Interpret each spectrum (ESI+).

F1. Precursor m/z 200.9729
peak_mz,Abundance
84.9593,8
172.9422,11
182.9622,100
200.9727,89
Reads as inorganic or metal-containing ion. It comes off at 0.8 min.

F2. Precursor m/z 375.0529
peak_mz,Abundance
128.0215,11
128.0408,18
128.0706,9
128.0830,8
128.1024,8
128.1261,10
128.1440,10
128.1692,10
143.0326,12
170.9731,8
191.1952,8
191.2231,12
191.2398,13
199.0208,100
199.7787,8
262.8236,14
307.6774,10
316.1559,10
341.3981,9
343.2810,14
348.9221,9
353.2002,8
Best ion formula, uncertain: C12H16NaO12+. A better scan would help confirm this. It comes off at 1.3 min.
Assigned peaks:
  199.0208: C6H8NaO6+

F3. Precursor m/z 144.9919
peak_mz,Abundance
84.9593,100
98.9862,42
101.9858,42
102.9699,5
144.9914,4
Reads as inorganic or metal-containing ion. It comes off at 0.9 min.

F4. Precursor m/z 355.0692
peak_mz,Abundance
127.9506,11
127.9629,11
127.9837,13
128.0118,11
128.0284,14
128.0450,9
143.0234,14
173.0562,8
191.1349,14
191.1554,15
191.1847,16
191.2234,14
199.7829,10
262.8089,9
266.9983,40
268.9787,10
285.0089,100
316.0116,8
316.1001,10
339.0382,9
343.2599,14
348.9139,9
Reads as siloxane background ion. A better scan would help confirm this. It comes off at 0.3 min.

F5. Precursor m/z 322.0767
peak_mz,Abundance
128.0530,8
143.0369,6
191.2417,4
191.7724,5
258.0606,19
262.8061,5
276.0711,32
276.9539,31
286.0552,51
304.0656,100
Best ion formula, uncertain: C11H16NO10+. Another ion of the same compound would help confirm this. It comes off at 1.1 min.
Assigned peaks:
  304.0656: C11H14NO9+ loss of H2O
  286.0552: C11H12NO8+ loss of 2 H2O
  276.0711: C10H14NO8+ loss of CH2O2
  258.0606: C10H12NO7+ loss of CH2O2 + H2O

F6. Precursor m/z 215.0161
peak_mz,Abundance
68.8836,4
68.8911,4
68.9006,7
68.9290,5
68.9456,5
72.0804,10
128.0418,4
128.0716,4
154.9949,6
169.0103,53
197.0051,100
[M+Na]+ of C6H8O7; best candidate, uncertain: Citric acid, O=C(O)CC(O)(CC(=O)O)C(=O)O. A better scan would help confirm this. It comes off at 1.1 min.
Candidates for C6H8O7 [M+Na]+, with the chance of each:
  Citric acid, O=C(O)CC(O)(CC(=O)O)C(=O)O, p=0.52
  other, p=0.48
Assigned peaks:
  197.0051: C6H6NaO6+ loss of H2O
  169.0103: C5H6NaO5+ loss of CH2O2
  154.9949: C4H4NaO5+ loss of C2H4O2

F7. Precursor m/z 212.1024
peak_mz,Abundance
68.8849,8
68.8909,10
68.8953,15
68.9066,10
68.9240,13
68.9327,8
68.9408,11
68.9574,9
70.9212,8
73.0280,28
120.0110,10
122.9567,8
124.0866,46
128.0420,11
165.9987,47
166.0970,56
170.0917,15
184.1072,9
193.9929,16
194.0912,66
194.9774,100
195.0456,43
Best ion formula, uncertain: C9H14N3O3+. Some main peaks are unassigned, so the spectrum may be mixed. It comes off at 1.0 min.

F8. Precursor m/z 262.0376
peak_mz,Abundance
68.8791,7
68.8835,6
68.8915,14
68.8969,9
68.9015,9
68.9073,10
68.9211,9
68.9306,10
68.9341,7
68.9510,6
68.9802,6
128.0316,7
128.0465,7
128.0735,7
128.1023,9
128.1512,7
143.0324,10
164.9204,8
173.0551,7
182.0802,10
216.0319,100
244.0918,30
[M+H]+ of C9H11NO6S; best candidate, uncertain: tyrosine O-sulfate, NC(Cc1ccc(OS(=O)(=O)O)cc1)C(=O)O. Likely class: Carboxylic acids and derivatives. It comes off at 1.2 min.
Candidates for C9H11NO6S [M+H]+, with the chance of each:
  tyrosine O-sulfate, NC(Cc1ccc(OS(=O)(=O)O)cc1)C(=O)O, p=0.55
  other, p=0.45
Assigned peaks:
  216.0319: C8H10NO4S+ loss of CH2O2
  182.0802: C9H12NO3+ loss of SO3

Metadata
Species: Homo sapiens
Mass spectrometer: LTQ Orbitrap
Time: 48 h
Treatment: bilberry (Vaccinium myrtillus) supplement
Method: positive ionization, DDA, LTQ Orbitrap
Material: urine
Title: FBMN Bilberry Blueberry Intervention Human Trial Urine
